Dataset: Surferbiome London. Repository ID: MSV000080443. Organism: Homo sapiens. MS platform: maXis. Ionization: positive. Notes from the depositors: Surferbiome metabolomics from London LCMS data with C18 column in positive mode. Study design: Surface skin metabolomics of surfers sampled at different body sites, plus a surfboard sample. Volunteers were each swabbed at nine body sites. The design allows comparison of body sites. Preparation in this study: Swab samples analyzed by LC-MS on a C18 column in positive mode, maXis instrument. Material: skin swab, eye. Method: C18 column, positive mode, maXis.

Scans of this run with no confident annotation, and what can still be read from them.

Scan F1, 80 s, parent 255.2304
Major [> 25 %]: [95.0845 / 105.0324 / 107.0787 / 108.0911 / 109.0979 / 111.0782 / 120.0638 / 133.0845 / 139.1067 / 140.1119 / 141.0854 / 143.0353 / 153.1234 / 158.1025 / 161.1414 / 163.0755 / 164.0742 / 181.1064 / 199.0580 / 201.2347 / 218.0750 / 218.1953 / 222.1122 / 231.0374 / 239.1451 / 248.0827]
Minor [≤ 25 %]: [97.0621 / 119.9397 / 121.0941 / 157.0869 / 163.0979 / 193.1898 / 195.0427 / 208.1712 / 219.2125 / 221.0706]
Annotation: Best ion formula, uncertain: C16H31O2+. This scan alone may not settle the call. Some main peaks are unassigned, so the spectrum may be mixed.

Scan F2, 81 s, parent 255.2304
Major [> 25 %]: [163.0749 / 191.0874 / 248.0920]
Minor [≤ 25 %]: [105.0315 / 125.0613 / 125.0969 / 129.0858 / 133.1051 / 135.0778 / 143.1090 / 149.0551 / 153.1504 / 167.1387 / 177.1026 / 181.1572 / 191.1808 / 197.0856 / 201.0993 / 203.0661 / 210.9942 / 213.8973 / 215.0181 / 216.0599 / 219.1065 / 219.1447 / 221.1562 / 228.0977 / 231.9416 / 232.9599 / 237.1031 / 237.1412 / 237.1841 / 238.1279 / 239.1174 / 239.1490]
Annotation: Best ion formula, uncertain: C16H31O2+. This scan alone may not settle the call. Some main peaks are unassigned, so the spectrum may be mixed.

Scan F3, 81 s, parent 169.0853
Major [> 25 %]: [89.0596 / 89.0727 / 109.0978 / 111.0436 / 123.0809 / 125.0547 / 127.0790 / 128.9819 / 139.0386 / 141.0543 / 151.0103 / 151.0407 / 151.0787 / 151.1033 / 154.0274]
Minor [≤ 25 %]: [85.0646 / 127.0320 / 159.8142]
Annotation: The ion is C9H13O3+. This scan alone may not settle the call.

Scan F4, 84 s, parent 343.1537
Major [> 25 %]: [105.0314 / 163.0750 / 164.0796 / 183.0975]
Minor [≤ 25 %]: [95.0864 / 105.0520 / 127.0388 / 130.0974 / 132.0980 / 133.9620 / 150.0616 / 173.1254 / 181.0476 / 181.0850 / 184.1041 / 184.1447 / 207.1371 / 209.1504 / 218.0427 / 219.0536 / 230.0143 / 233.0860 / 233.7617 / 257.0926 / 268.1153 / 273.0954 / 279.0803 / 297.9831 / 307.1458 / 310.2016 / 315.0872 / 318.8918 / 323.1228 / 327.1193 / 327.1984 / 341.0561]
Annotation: Likely Di(propylene glycol) dibenzoate, CC(COCC(C)OC(=O)c1ccccc1)OC(=O)c1ccccc1 or a close isomer (C20H22O5, [M+H]+). Some main peaks are unassigned, so the spectrum may be mixed.

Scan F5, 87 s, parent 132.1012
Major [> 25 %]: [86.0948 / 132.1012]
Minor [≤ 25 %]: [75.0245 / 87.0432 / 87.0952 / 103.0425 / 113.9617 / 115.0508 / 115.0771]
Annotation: Best ion formula, uncertain: C6H14NO2+. This scan alone may not settle the call.

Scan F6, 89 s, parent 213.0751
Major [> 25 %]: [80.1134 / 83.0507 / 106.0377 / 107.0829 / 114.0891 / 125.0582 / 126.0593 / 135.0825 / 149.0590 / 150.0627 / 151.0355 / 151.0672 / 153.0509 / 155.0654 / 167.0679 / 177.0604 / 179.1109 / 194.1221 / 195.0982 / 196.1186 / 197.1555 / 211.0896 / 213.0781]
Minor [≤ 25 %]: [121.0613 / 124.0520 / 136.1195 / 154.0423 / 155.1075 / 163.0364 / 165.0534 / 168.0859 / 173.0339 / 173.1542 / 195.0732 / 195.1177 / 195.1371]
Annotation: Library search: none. No formula scored well. Losses from the precursor: CH2O2 to 167.0679, CH2O2 + H2O to 149.0590.

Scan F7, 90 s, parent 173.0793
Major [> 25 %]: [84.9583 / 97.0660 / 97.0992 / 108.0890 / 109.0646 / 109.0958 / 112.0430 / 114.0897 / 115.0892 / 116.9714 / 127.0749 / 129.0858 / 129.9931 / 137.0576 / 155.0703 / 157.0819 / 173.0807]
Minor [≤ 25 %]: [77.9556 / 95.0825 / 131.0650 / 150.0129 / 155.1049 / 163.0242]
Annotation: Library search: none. No formula scored well. Losses from the precursor: 2 H2O to 137.0576. Low-mass fragments fit 155.0703 C8H11O3+, 109.0646 C7H9O+.

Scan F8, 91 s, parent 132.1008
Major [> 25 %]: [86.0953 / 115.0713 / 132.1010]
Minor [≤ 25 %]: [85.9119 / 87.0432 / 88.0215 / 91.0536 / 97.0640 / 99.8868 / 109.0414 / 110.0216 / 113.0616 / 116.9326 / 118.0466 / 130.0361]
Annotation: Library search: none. No formula scored well. Losses from the precursor: H2O + NH3 to 97.0640, C2H7N to 87.0432, CH2O2 to 86.0953. Low-mass fragments fit 87.0432 C4H7O2+, 86.0953 C5H12N+. Possible markers: 86.0953 (leucine or isoleucine immonium).

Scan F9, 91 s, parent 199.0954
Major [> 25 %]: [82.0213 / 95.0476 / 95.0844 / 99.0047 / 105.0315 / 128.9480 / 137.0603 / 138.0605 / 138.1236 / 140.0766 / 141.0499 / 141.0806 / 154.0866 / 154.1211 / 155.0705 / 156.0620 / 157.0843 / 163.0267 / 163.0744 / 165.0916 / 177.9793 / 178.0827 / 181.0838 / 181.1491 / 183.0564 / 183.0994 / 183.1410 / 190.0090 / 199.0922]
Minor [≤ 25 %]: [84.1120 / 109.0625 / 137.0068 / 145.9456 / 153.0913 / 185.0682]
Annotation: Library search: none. No formula scored well. Losses from the precursor: H2O to 181.0838, 2 H2O to 163.0744, C2H2O to 157.0843. Low-mass fragments fit 155.0705 C8H11O3+, 154.0866 C8H12NO2+, 153.0913 C9H13O2+, 95.0844 C7H11+.

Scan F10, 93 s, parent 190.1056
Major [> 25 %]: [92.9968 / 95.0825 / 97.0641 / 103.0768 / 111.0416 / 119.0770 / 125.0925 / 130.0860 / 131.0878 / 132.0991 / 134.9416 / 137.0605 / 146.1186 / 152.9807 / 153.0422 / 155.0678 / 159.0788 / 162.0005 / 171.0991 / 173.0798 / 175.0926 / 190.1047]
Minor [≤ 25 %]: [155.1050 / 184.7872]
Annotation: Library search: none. No formula scored well. Losses from the precursor: H2O + NH3 to 155.0678. Low-mass fragments fit 130.0860 C6H12NO2+.

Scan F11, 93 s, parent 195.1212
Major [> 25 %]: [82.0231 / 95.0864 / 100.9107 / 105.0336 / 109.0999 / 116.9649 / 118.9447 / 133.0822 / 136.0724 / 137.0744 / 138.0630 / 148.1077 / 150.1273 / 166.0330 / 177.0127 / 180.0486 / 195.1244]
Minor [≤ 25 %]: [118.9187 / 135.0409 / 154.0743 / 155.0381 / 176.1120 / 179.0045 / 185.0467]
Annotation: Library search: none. No formula scored well.

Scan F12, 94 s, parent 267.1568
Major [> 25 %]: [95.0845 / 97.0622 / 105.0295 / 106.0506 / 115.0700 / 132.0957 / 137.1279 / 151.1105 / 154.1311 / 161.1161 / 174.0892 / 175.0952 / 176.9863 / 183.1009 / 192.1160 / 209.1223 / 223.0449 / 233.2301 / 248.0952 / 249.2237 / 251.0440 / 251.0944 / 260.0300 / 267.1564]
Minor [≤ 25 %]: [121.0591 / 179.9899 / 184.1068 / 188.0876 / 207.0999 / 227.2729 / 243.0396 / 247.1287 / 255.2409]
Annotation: Best ion formula, uncertain: C13H24NaO4+.

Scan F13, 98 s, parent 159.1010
Major [> 25 %]: [141.0907 [C8H13O2+]]
Minor [≤ 25 %]: [79.0052 / 89.0577 / 97.0634 [C6H9O+] / 98.0664 / 99.0743 / 113.0595 [C6H9O2+] / 113.0965 [C7H13O+] / 113.9630 / 122.0629 / 125.0591 [C7H9O2+] / 131.9746 / 142.0930 / 152.0625]
Annotation: Ion C8H15O3+, likely [M+H]+ of C8H14O3; structure open. This scan alone may not settle the call. Confidence 0.80.

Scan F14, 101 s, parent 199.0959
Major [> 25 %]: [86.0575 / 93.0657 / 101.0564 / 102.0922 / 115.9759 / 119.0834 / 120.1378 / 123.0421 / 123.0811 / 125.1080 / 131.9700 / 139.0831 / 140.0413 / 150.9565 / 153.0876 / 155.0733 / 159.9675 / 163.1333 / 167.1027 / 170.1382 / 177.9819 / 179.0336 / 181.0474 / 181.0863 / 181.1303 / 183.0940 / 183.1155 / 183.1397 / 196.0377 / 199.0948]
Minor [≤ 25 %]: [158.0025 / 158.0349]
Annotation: Best ion formula, uncertain: C10H15O4+. This scan alone may not settle the call. Some main peaks are unassigned, so the spectrum may be mixed.

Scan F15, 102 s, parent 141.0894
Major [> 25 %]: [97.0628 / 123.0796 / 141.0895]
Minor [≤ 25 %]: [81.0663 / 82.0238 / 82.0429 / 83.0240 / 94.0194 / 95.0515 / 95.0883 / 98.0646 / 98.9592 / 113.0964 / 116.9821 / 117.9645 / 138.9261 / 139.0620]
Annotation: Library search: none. No formula scored well. Low-mass fragments fit 113.0964 C7H13O+, 83.0240 C3H3N2O+.

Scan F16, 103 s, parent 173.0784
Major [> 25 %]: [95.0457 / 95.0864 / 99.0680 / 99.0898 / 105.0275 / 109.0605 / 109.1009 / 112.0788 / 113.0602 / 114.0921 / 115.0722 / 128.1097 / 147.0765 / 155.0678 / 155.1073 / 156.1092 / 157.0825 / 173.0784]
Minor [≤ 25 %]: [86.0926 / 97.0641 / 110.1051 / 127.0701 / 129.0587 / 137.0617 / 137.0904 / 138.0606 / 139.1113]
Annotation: Best ion formula, uncertain: C6H14NaO4+. This spectrum alone may not be enough to confirm it. Some main peaks are unassigned, so the spectrum may be mixed.
